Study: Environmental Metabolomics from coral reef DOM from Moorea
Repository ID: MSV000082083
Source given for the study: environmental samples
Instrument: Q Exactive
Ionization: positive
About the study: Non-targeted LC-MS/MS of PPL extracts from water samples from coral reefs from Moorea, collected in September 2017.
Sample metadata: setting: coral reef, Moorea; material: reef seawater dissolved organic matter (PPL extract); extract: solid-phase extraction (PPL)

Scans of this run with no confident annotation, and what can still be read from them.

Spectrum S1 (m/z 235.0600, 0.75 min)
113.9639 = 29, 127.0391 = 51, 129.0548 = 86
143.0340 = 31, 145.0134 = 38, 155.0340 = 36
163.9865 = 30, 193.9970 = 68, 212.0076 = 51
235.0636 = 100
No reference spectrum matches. No confident formula. Small ions: 129.0548 C6H9O3+, 127.0391 C6H7O3+.

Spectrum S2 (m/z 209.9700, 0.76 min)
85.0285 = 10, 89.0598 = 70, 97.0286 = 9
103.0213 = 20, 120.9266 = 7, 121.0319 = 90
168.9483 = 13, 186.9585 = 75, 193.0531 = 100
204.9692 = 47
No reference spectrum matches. No confident formula.

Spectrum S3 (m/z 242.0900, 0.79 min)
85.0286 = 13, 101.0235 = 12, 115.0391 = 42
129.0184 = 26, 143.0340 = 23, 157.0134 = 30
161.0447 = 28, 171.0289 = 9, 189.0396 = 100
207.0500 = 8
Ion formula probably C11H13N3NaO2+. Another ion of the same compound would help confirm this.
Annotated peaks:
m/z 85.0286 C4H5O2+
m/z 101.0235 C5H4NNa+•
m/z 115.0391 C6H6NNa+•
m/z 129.0184 C6H4NNaO+•
m/z 143.0340 C7H6NNaO+•
m/z 157.0134 C7H4NNaO2+•
m/z 161.0447 C7H8NNaO2+•
